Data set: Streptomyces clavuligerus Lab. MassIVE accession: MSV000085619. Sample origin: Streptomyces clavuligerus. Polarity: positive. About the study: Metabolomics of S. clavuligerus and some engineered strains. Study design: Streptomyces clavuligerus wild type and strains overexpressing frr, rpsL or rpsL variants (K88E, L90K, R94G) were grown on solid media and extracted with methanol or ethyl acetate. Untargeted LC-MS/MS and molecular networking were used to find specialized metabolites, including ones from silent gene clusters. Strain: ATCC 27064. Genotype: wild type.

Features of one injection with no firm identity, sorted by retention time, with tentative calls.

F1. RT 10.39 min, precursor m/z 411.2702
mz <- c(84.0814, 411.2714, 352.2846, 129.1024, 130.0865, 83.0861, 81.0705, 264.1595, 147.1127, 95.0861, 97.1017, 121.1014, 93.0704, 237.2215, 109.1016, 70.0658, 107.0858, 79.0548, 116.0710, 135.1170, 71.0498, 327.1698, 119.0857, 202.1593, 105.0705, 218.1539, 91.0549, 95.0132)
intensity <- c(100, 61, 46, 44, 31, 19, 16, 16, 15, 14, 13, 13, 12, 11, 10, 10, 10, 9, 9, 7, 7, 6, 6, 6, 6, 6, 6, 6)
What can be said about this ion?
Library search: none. No confident formula. Fragments with one fitting formula: 147.1127 C6H15N2O2+, 135.1170 C10H15+, 130.0865 C6H12NO2+, 129.1024 C6H13N2O+, 121.1014 C9H13+, 119.0857 C9H11+, 116.0710 C5H10NO2+, 109.1016 C8H13+, 107.0858 C8H11+, 105.0705 C8H9+, 97.1017 C7H13+, 95.0861 C7H11+, 95.0132 C5H3O2+, 93.0704 C7H9+, 83.0861 C6H11+.

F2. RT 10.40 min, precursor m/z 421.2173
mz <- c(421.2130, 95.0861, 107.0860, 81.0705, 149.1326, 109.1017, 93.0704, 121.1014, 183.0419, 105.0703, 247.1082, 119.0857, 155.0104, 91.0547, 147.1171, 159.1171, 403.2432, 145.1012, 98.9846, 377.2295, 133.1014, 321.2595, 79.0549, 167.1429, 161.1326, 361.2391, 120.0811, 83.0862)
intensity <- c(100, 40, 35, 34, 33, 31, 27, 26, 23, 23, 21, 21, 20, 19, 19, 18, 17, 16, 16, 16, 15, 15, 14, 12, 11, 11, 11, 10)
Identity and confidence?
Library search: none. No confident formula. Fragments with one fitting formula: 167.1429 C11H19O+, 161.1326 C12H17+, 159.1171 C12H15+, 149.1326 C11H17+, 147.1171 C11H15+, 145.1012 C11H13+, 133.1014 C10H13+, 121.1014 C9H13+, 120.0811 C8H10N+, 119.0857 C9H11+, 109.1017 C8H13+, 107.0860 C8H11+, 105.0703 C8H9+, 95.0861 C7H11+, 93.0704 C7H9+, 91.0547 C7H7+. Possible markers: 120.0811 (phenylalanine immonium), 91.0547 (benzyl or tropylium).

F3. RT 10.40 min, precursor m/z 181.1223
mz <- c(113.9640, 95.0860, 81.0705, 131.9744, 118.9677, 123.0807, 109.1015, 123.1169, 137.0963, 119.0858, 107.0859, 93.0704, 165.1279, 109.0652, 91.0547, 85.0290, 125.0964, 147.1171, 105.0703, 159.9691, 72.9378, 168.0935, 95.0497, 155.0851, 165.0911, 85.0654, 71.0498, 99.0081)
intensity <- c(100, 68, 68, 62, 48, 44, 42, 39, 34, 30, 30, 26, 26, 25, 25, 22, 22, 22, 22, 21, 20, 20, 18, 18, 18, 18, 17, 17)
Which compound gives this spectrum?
The ion is C11H17O2+. (p = 0.92).
Peaks:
  71.0498 C4H7O+
  81.0705 C6H9+
  85.0290 C4H5O2+ loss of C7H12
  85.0654 C5H9O+ loss of C6H8O
  91.0547 C7H7+ loss of C4H10O2
  93.0704 C7H9+ loss of C4H8O2
  95.0497 C6H7O+ loss of C5H10O
  95.0860 C7H11+ loss of C4H6O2
  105.0703 C8H9+ loss of C3H8O2
  107.0859 C8H11+ loss of C3H6O2
  109.0652 C7H9O+ loss of C4H8O
  109.1015 C8H13+ loss of C3H4O2
  119.0858 C9H11+ loss of C2H6O2
  123.0807 C8H11O+ loss of C3H6O
  123.1169 C9H15+ loss of C2H2O2
  125.0964 C8H13O+ loss of C3H4O
  137.0963 C9H13O+ loss of C2H4O
  165.0911 C10H13O2+ loss of CH4

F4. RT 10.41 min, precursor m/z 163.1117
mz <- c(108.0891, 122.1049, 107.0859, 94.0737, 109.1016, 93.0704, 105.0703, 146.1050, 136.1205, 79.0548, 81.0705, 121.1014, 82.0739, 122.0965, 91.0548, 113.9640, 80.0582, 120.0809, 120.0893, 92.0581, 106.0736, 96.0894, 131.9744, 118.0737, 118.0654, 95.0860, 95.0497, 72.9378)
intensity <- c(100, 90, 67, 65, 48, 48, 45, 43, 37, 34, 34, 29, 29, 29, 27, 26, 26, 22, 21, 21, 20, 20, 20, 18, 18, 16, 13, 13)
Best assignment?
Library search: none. No confident formula. Mass differences fit C2H2O to 121.1014, C5H8 to 95.0497. Fragments with one fitting formula: 122.0965 C8H12N+, 121.1014 C9H13+, 120.0809 C8H10N+, 118.0654 C8H8N+, 109.1016 C8H13+, 107.0859 C8H11+, 105.0703 C8H9+, 95.0860 C7H11+, 95.0497 C6H7O+, 93.0704 C7H9+, 91.0548 C7H7+. Possible markers: 120.0809 (phenylalanine immonium), 91.0548 (benzyl or tropylium).

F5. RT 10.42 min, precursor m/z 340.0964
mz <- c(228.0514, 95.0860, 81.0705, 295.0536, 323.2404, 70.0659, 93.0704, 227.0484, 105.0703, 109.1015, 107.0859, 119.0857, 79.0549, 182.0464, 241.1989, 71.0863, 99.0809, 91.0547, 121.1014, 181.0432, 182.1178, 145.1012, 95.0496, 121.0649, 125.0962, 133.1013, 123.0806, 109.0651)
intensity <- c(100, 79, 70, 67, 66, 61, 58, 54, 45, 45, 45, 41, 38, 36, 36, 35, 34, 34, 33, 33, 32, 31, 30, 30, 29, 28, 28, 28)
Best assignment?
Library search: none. No confident formula. Fragments with one fitting formula: 145.1012 C11H13+, 133.1013 C10H13+, 125.0962 C8H13O+, 123.0806 C8H11O+, 121.1014 C9H13+, 121.0649 C8H9O+, 119.0857 C9H11+, 109.1015 C8H13+, 109.0651 C7H9O+, 107.0859 C8H11+, 105.0703 C8H9+, 99.0809 C6H11O+, 95.0860 C7H11+, 95.0496 C6H7O+, 93.0704 C7H9+, 91.0547 C7H7+. Possible markers: 91.0547 (benzyl or tropylium).

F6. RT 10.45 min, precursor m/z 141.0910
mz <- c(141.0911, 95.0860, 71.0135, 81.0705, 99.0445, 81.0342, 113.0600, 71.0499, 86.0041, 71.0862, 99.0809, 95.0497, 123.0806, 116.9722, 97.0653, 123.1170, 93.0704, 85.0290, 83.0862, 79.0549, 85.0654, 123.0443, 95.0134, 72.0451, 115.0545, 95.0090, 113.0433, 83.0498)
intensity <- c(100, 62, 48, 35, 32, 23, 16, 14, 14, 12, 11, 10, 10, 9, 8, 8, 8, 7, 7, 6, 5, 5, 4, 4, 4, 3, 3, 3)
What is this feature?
Likely formula C8H12O2 ([M+H]+, ion C8H13O2+). (p = 0.87).
Peaks:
  71.0135 C3H3O2+ loss of C5H10
  71.0499 C4H7O+ loss of C4H6O
  71.0862 C5H11+ loss of C3H2O2
  79.0549 C6H7+ loss of C2H6O2
  81.0342 C5H5O+ loss of C3H8O
  81.0705 C6H9+ loss of C2H4O2
  83.0498 C5H7O+ loss of C3H6O
  83.0862 C6H11+ loss of C2H2O2
  85.0290 C4H5O2+ loss of C4H8
  85.0654 C5H9O+ loss of C3H4O
  93.0704 C7H9+ loss of CH4O2
  95.0497 C6H7O+ loss of C2H6O
  95.0860 C7H11+ loss of CH2O2
  97.0653 C6H9O+ loss of C2H4O
  99.0445 C5H7O2+ loss of C3H6
  99.0809 C6H11O+ loss of C2H2O
  113.0600 C6H9O2+ loss of C2H4
  123.0806 C8H11O+ loss of H2O
  141.0911 precursor

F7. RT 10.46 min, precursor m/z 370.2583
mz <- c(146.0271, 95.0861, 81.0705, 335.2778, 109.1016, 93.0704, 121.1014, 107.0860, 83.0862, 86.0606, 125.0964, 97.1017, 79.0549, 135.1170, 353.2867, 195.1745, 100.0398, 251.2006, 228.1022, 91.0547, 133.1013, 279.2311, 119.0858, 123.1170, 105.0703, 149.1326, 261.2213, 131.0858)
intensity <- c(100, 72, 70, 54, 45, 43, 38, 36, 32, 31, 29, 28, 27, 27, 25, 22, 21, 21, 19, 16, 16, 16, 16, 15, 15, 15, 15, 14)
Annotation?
Ion formula probably C20H36NO5+. (p = 0.65).
Peaks:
  79.0549 C6H7+
  81.0705 C6H9+
  83.0862 C6H11+
  86.0606 C4H8NO+
  91.0547 C7H7+
  93.0704 C7H9+
  95.0861 C7H11+
  97.1017 C7H13+
  100.0398 C4H6NO2+
  105.0703 C8H9+
  107.0860 C8H11+
  109.1016 C8H13+
  119.0858 C9H11+
  121.1014 C9H13+
  123.1170 C9H15+
  125.0964 C8H13O+
  131.0858 C10H11+
  133.1013 C10H13+
  135.1170 C10H15+
  149.1326 C11H17+
  195.1745 C13H23O+
  251.2006 C16H27O2+
  261.2213 C18H29O+

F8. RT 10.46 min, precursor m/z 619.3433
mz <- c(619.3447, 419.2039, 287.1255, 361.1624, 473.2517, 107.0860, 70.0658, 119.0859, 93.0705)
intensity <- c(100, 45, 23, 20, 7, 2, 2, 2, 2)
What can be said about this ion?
Likely formula C32H52O10 ([M+Na]+, ion C32H52NaO10+). (p = 0.88).
Peaks:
  93.0705 C7H9+
  107.0860 C8H11+
  119.0859 C9H11+
  287.1255 C15H20NaO4+
  361.1624 C18H26NaO6+
  419.2039 C21H32NaO7+
  473.2517 C25H38NaO7+
  619.3447 precursor

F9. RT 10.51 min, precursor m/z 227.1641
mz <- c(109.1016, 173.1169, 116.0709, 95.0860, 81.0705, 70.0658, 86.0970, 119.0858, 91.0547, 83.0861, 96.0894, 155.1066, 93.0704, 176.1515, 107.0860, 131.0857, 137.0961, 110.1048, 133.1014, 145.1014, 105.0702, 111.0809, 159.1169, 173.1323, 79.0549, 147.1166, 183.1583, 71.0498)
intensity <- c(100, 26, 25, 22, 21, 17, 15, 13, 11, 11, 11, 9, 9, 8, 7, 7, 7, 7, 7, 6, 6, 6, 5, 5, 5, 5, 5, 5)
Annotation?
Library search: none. No confident formula. Fragments with one fitting formula: 173.1169 C9H17O3+, 155.1066 C9H15O2+, 137.0961 C9H13O+, 111.0809 C7H11O+, 109.1016 C8H13+, 107.0860 C8H11+, 95.0860 C7H11+, 93.0704 C7H9+.

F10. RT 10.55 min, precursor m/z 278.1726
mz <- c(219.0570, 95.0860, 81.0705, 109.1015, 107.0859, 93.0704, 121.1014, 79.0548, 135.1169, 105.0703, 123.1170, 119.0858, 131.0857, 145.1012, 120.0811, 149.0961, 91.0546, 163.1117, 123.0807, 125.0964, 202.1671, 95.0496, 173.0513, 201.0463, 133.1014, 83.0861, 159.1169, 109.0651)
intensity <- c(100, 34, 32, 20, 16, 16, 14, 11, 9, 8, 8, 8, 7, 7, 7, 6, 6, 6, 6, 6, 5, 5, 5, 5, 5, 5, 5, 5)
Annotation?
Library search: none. No confident formula. Fragments with one fitting formula: 135.1169 C10H15+, 125.0964 C8H13O+, 123.1170 C9H15+, 123.0807 C8H11O+, 121.1014 C9H13+, 109.1015 C8H13+, 107.0859 C8H11+, 95.0860 C7H11+, 95.0496 C6H7O+, 93.0704 C7H9+.

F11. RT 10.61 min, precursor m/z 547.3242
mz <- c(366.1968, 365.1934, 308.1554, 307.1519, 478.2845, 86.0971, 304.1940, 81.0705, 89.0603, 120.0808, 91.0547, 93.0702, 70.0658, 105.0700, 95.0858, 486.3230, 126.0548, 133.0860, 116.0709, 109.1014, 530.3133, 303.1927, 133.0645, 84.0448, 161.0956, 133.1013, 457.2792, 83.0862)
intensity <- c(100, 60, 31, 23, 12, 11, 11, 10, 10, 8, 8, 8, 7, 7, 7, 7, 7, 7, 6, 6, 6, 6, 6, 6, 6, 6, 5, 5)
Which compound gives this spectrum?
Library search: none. No confident formula. Fragments with one fitting formula: 133.1013 C10H13+, 133.0860 C6H13O3+, 133.0645 C9H9O+, 126.0548 C6H8NO2+, 120.0808 C8H10N+, 116.0709 C5H10NO2+, 109.1014 C8H13+, 105.0700 C8H9+, 95.0858 C7H11+, 93.0702 C7H9+, 91.0547 C7H7+, 84.0448 C4H6NO+.

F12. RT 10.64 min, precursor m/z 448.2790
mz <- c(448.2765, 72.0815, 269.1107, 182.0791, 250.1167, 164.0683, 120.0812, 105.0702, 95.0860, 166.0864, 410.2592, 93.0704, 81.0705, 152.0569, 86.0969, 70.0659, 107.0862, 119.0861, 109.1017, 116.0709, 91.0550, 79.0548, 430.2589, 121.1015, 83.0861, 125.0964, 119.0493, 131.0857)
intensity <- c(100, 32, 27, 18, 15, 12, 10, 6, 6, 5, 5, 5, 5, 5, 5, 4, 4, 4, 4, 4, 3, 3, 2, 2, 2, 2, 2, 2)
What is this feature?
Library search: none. No confident formula. Fragments with one fitting formula: 166.0864 C9H12NO2+, 131.0857 C10H11+, 125.0964 C8H13O+, 121.1015 C9H13+, 120.0812 C8H10N+, 119.0861 C9H11+, 116.0709 C5H10NO2+, 109.1017 C8H13+, 105.0702 C8H9+, 95.0860 C7H11+, 93.0704 C7H9+, 86.0969 C5H12N+. Possible markers: 120.0812 (phenylalanine immonium).

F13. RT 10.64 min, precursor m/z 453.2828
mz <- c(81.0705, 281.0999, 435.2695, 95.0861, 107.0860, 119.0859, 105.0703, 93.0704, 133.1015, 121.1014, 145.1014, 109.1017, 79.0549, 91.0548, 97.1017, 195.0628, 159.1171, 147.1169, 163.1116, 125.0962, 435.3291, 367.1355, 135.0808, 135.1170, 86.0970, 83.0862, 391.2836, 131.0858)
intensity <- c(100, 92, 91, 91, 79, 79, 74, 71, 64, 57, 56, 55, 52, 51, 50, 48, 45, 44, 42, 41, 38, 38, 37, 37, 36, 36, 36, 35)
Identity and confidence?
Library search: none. No confident formula. Fragments with one fitting formula: 163.1116 C11H15O+, 159.1171 C12H15+, 147.1169 C11H15+, 145.1014 C11H13+, 135.1170 C10H15+, 135.0808 C9H11O+, 133.1015 C10H13+, 131.0858 C10H11+, 125.0962 C8H13O+, 121.1014 C9H13+, 119.0859 C9H11+, 109.1017 C8H13+, 107.0860 C8H11+, 105.0703 C8H9+, 97.1017 C7H13+, 95.0861 C7H11+, 93.0704 C7H9+, 91.0548 C7H7+, 86.0970 C5H12N+. Possible markers: 91.0548 (benzyl or tropylium), 86.0970 (leucine or isoleucine immonium).

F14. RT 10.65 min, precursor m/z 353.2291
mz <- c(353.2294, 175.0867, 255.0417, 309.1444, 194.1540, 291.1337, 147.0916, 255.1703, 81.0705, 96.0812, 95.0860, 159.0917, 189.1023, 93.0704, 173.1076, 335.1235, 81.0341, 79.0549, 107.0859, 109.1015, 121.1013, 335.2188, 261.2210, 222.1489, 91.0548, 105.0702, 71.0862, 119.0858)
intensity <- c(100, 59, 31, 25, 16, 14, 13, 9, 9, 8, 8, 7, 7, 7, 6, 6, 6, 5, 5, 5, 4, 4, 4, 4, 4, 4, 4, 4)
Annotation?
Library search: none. No confident formula. Fragments with one fitting formula: 147.0916 C9H11N2+, 121.1013 C9H13+, 119.0858 C9H11+, 109.1015 C8H13+, 107.0859 C8H11+, 105.0702 C8H9+, 96.0812 C6H10N+, 95.0860 C7H11+, 93.0704 C7H9+, 91.0548 C7H7+.

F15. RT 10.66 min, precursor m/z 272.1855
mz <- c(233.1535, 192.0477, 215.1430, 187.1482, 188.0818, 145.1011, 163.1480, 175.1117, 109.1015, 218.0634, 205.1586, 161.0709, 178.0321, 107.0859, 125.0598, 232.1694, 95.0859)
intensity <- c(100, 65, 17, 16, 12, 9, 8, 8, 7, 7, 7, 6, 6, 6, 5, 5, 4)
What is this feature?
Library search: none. No confident formula. Fragments with one fitting formula: 163.1480 C12H19+, 125.0598 C7H9O2+, 109.1015 C8H13+, 107.0859 C8H11+.

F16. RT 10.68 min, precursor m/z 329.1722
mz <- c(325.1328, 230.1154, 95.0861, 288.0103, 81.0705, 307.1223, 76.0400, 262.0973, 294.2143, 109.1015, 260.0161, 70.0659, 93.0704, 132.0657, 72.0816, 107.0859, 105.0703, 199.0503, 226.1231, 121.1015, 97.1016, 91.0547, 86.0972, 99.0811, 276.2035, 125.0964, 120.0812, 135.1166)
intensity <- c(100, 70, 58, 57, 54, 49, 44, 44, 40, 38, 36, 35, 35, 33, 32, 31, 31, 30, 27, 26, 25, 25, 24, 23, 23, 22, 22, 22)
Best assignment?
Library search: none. No confident formula. Fragments with one fitting formula: 135.1166 C10H15+, 132.0657 C5H10NO3+, 125.0964 C8H13O+, 121.1015 C9H13+, 120.0812 C8H10N+, 109.1015 C8H13+, 107.0859 C8H11+, 105.0703 C8H9+, 97.1016 C7H13+, 95.0861 C7H11+, 93.0704 C7H9+, 91.0547 C7H7+. Possible markers: 120.0812 (phenylalanine immonium), 91.0547 (benzyl or tropylium).

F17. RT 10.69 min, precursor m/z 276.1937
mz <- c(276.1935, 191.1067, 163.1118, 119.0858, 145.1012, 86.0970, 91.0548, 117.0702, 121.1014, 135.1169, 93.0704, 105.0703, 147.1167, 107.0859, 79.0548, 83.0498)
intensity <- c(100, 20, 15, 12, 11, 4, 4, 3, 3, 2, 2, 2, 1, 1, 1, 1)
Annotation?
The ion is C15H27NNaO2+. Another ion of the same compound would help confirm this. (p = 0.96).
Peaks:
  79.0548 C6H7+
  83.0498 C5H7O+
  86.0970 C5H12N+
  91.0548 C7H7+
  93.0704 C7H9+
  105.0703 C8H9+
  107.0859 C8H11+
  117.0702 C9H9+
  119.0858 C9H11+
  121.1014 C9H13+
  135.1169 C10H15+
  145.1012 C11H13+
  147.1167 C11H15+
  163.1118 C11H15O+
  276.1935 precursor

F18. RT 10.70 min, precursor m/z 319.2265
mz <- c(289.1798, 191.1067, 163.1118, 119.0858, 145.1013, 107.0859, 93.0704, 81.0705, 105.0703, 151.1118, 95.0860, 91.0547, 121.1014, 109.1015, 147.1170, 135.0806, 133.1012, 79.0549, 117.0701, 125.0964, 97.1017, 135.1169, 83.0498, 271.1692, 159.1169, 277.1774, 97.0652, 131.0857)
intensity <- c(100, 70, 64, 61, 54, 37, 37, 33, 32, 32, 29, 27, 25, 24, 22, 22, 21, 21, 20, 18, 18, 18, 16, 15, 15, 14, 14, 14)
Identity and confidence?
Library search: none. No confident formula. Fragments with one fitting formula: 163.1118 C11H15O+, 159.1169 C12H15+, 151.1118 C10H15O+, 147.1170 C11H15+, 145.1013 C11H13+, 135.1169 C10H15+, 135.0806 C9H11O+, 133.1012 C10H13+, 131.0857 C10H11+, 125.0964 C8H13O+, 121.1014 C9H13+, 119.0858 C9H11+, 117.0701 C9H9+, 109.1015 C8H13+, 107.0859 C8H11+, 105.0703 C8H9+, 97.1017 C7H13+, 97.0652 C6H9O+, 95.0860 C7H11+, 93.0704 C7H9+, 91.0547 C7H7+. Possible markers: 91.0547 (benzyl or tropylium).

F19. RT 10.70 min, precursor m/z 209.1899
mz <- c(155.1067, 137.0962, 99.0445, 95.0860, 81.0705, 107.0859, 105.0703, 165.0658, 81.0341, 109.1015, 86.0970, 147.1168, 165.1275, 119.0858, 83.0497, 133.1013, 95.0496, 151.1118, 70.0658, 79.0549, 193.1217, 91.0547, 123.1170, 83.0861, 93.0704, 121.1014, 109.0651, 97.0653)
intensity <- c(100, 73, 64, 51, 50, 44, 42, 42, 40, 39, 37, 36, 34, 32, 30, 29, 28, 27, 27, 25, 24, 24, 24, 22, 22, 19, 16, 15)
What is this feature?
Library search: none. No confident formula. Fragments with one fitting formula: 165.1275 C11H17O+, 151.1118 C10H15O+, 137.0962 C9H13O+, 123.1170 C9H15+, 121.1014 C9H13+, 109.1015 C8H13+, 109.0651 C7H9O+, 107.0859 C8H11+, 97.0653 C6H9O+, 95.0860 C7H11+, 95.0496 C6H7O+, 93.0704 C7H9+, 83.0497 C5H7O+.
